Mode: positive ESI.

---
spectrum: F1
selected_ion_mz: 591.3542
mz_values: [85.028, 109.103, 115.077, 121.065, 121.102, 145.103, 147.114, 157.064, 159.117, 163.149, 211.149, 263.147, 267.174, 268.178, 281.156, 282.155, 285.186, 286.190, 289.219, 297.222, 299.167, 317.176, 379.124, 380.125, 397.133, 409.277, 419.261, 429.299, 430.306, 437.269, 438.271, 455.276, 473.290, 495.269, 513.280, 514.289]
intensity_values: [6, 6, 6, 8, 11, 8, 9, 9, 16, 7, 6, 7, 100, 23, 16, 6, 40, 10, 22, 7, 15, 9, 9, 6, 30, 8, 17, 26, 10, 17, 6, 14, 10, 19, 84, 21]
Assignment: Losses from the precursor: C6H10O5 to 429.299. Fragments with one fitting formula: 159.117 C12H15+, 121.065 C8H9O+, 85.028 C4H5O2+. No formula scored well. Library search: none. RT = 4.9 min

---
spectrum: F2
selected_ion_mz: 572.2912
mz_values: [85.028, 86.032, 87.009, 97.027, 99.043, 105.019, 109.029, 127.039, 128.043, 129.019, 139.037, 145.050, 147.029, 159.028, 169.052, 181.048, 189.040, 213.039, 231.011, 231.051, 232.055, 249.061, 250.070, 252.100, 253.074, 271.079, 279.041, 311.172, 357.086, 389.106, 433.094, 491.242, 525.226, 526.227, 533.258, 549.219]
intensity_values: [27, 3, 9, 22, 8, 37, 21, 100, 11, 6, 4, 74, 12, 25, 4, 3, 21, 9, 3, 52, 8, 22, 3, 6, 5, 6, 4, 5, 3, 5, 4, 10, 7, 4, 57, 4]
ion: ["C4H5O2+", null, null, null, "C5H7O2+", "C3H5O4+", "C6H5O2+", "C6H7O3+", null, "C5H5O4+", null, "C6H9O4+", "C5H7O5+", "C6H7O5+", null, null, "C7H9O6+", "C9H9O6+", null, "C9H11O7+", null, "C9H13O8+", null, null, null, null, null, null, null, null, null, null, null, null, null, null]
Assignment: Best ion formula, uncertain: C24H46NO14+. Confidence 0.65. RT = 4.9 min

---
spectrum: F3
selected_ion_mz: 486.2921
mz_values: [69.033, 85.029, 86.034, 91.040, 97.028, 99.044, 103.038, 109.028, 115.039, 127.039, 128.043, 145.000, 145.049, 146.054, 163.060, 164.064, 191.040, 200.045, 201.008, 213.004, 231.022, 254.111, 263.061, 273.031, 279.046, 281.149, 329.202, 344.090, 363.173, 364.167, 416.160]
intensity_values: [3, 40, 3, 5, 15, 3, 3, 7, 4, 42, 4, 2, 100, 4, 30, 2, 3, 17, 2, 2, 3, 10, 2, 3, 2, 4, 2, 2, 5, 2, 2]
ion: [null, "C4H5O2+", null, "C3H7O3+", "C5H5O2+", null, null, "C6H5O2+", "C5H7O3+", "C6H7O3+", null, null, "C6H9O4+", null, "C6H11O5+", null, null, null, null, null, null, null, null, null, null, null, null, null, null, null, null]
Assignment: [M+NH4]+ of C21H40O11; a weak lead is CCCCCCCCCOC1OC(CO)C(OC2OC(CO)C(O)C(O)C2O)C(O)C1O or something close to it. Likely class: Fatty Acyls. Confidence 0.51. RT = 5.0 min.
Structure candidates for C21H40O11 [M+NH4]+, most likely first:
  CCCCCCCCCOC1OC(CO)C(OC2OC(CO)C(O)C(O)C2O)C(O)C1O (14%)
  not listed (86%)

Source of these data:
Source given for the study: food metagenome
MS platform: maXis
Setting: solid material, frozen
Food category: food_source_plant
Material: Tomatoes_green_raw
Method: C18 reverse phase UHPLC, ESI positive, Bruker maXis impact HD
Extract: ethanol-water (19:1)
Project: GFOP - Food - Beverage - Data set 1
Tags: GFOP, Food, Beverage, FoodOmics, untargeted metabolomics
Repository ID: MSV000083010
